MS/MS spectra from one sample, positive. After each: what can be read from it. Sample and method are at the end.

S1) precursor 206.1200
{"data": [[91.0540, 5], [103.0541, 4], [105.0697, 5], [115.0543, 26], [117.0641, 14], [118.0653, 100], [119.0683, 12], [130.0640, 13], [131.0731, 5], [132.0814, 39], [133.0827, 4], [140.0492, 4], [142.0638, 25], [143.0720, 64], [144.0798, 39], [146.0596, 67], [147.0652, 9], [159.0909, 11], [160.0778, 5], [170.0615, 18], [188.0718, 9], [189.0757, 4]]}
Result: Small ions: 132.0814 C9H10N+. RT = 47 s

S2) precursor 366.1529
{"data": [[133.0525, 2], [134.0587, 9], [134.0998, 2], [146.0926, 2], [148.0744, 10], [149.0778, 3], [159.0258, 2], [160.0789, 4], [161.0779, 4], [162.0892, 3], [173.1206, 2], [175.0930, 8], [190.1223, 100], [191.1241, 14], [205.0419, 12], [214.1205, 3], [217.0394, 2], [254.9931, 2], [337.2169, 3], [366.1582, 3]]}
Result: C18H24NO7+; most likely C18H23NO7 as [M+H]+. No structure assigned. RT = 99 s.
Peak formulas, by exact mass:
m/z 366.1582 C18H24NO7+ (precursor)
m/z 190.1223 C12H16NO+
m/z 148.0744 C9H10NO+
m/z 134.0587 C8H8NO+

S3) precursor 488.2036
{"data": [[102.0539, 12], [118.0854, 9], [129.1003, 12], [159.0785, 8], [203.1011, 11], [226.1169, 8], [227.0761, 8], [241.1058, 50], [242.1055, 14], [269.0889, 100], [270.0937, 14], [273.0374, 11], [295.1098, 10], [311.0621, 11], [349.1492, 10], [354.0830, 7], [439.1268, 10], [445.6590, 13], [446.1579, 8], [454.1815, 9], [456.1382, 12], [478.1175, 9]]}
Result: Small ions: 118.0854 C5H12NO2+, 102.0539 C4H8NO2+. RT = 187 s

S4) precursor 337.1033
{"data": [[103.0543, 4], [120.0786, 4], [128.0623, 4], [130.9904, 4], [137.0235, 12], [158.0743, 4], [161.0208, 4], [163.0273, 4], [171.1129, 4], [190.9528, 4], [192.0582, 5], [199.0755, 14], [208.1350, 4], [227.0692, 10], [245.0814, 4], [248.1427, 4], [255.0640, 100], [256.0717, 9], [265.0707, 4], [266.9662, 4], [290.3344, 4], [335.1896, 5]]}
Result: Ion formula probably C20H17O5+. RT = 204 s.
Peak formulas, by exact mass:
m/z 255.0640 C15H11O4+ (loss of C5H6O)
m/z 245.0814 C14H13O4+ (loss of C6H4O)
m/z 227.0692 C14H11O3+
m/z 199.0755 C13H11O2+
m/z 137.0235 C7H5O3+
m/z 103.0543 C8H7+

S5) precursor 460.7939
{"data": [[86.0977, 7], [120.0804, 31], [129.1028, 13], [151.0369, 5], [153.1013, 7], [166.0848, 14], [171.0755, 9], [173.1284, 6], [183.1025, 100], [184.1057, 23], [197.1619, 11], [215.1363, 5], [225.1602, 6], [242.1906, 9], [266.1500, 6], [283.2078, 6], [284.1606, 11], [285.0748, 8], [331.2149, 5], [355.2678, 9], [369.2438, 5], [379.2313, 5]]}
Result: Small ions: 129.1028 C6H13N2O+, 120.0804 C8H10N+. RT = 242 s

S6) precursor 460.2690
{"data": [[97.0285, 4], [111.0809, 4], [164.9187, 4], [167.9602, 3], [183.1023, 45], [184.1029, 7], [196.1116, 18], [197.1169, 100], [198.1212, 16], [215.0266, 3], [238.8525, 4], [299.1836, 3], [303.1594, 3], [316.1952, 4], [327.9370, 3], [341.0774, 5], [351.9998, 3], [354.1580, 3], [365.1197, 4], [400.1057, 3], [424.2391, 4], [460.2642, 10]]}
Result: Ion formula probably C26H38NO6+. RT = 260 s.
Peak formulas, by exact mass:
m/z 460.2642 C26H38NO6+ (precursor)
m/z 197.1169 C11H17O3+
m/z 196.1116 C14H14N+
m/z 183.1023 C10H15O3+

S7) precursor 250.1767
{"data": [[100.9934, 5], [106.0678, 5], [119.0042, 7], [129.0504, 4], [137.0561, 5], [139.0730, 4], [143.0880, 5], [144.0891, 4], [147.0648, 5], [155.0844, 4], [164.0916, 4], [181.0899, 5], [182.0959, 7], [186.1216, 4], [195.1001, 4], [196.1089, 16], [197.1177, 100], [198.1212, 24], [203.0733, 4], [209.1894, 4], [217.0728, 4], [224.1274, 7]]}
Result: Ion formula probably C13H25NNaO2+. This ion alone may not settle the call. RT = 299 s

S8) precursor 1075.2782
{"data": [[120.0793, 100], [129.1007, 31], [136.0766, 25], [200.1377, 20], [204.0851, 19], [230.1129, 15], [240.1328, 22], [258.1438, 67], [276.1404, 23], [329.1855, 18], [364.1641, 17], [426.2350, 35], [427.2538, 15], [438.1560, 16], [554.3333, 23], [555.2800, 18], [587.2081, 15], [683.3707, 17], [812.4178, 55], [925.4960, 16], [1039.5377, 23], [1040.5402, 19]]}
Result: Small ions: 136.0766 C8H10NO+. RT = 307 s

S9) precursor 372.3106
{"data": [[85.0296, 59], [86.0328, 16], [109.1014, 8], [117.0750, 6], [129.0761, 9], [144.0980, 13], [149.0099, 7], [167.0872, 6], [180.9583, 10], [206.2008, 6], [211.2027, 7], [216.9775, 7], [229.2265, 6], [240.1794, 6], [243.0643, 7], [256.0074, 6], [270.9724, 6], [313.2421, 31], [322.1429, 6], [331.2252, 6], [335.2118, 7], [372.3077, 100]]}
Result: Ion formula C21H42NO4+; adduct and structure open. RT = 367 s

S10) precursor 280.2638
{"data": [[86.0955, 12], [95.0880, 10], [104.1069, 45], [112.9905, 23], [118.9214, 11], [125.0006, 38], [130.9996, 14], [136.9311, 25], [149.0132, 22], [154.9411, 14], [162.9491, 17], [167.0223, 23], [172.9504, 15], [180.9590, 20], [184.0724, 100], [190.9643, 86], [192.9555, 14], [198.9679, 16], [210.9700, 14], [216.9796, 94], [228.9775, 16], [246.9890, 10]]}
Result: Small ions: 104.1069 C5H14NO+, 86.0955 C5H12N+. RT = 378 s

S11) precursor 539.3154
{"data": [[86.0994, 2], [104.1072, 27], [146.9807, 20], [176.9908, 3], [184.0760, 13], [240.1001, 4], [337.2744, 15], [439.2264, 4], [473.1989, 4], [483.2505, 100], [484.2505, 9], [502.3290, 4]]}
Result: Mass differences fit C4H8 to 483.2505. Small ions: 104.1072 C5H14NO+. RT = 382 s

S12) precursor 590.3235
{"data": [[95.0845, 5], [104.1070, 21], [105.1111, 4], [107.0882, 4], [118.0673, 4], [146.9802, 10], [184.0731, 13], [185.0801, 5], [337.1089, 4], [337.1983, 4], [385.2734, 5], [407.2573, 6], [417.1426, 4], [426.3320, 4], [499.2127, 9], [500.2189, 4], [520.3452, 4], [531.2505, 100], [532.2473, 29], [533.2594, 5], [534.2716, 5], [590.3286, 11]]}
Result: A weak lead: LPC 22:6, C30H50NO7P, [M+Na]+. RT = 383 s.
Peak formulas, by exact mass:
m/z 533.2594 C27H43NaO7P+ (loss of C3H7N)
m/z 531.2505 C27H41NaO7P+ (loss of C3H9N)
m/z 426.3320 C26H45NNaO2+
m/z 185.0801 C9H13O4+
m/z 146.9802 C2H5NaO4P+
m/z 104.1070 C5H14NO+
m/z 95.0845 C7H11+

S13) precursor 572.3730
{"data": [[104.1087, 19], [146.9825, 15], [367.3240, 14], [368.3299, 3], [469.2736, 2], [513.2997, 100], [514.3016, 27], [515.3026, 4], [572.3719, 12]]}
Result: Ion formula C28H56NNaO7P+; adduct and structure open. RT = 439 s

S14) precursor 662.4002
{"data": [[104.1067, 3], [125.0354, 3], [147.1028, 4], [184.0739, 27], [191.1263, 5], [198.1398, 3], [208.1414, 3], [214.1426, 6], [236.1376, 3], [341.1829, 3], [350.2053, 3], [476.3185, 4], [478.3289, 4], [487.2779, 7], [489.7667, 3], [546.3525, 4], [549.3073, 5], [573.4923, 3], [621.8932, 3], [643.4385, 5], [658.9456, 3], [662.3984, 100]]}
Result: Small ions: 104.1067 C5H14NO+. RT = 442 s

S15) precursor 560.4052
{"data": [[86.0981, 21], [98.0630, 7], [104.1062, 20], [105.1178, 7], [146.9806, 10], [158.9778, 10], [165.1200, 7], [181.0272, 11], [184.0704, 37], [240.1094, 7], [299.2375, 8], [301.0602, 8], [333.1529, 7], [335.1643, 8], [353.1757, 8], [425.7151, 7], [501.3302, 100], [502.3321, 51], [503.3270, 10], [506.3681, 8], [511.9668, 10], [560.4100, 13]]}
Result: A weak lead: LPC O-20:0, C28H60NO6P, [M+Na]+. RT = 497 s

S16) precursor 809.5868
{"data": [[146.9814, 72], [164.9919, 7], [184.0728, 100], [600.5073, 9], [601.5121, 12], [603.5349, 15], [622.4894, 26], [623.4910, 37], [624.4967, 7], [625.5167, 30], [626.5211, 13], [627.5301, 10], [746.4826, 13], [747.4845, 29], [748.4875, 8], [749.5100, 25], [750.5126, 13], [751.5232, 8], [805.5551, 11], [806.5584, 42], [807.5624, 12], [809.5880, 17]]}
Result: Ion formula probably C44H84NNaO8P+. What was isolated is the M+1 isotope of that ion. RT = 502 s

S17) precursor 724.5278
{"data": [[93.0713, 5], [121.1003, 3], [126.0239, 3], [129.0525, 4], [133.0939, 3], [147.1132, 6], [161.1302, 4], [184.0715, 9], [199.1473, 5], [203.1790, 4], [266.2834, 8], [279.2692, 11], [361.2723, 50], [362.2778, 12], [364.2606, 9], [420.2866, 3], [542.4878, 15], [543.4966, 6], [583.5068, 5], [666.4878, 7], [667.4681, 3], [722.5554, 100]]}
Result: Ion formula C41H75NO7P+; adduct and structure open. RT = 581 s

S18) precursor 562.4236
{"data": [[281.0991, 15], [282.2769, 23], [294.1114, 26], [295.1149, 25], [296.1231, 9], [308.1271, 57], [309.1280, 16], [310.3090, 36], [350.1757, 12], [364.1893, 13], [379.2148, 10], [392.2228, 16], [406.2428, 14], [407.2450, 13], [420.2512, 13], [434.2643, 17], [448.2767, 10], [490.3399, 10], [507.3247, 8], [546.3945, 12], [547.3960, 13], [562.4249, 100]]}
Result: Ranked ion formulas (unconfirmed): C30H61NO6P+ (79% of fragment height). RT = 587 s

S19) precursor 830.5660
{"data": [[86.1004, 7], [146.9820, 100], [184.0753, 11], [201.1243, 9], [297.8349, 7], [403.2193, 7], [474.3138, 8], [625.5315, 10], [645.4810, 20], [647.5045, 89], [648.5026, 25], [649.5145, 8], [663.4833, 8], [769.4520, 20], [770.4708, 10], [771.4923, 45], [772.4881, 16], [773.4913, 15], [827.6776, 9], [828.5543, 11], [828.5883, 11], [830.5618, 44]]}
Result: C46H82NNaO8P+; most likely C46H82NO8P as [M+Na]+. No structure assigned. RT = 627 s.
Peak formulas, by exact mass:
m/z 830.5618 C46H82NNaO8P+ (precursor)
m/z 772.4881 C42H72NNaO8P+ (loss of C4H10)
m/z 771.4923 C43H73NaO8P+ (loss of C3H9N)
m/z 201.1243 C12H18NaO+
m/z 146.9820 C2H5NaO4P+

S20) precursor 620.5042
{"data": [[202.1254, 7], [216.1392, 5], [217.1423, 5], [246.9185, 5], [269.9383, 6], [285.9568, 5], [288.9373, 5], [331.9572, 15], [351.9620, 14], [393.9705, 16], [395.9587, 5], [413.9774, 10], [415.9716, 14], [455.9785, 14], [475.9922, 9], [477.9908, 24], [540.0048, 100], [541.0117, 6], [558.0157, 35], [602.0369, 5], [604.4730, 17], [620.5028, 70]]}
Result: Reads as inorganic or metal-containing ion. This scan alone may not settle the call. RT = 653 s

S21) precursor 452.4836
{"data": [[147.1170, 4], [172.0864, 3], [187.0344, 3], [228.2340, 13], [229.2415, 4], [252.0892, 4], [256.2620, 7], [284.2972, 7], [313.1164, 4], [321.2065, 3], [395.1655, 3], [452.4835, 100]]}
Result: Ion formula C30H62NO+; adduct and structure open. This scan alone may not settle the call. RT = 665 s

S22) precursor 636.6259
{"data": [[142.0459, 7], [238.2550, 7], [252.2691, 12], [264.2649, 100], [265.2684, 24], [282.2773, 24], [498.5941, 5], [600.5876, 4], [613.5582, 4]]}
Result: Ion formula C41H82NO3+; adduct and structure open. This scan alone may not settle the call. Some main peaks are unassigned, so the spectrum may be mixed. RT = 692 s

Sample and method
Organism or sample type: Mus musculus
Mass spectrometer: impact
Study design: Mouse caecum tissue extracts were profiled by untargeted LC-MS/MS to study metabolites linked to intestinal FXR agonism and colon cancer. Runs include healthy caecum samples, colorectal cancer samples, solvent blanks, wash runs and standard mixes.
This injection: extract: methanol-water (1:1); health: colorectal cancer; material: caecum tissue; method: C18 RP-UHPLC, Bruker Maxis Impact, positive ESI
Title: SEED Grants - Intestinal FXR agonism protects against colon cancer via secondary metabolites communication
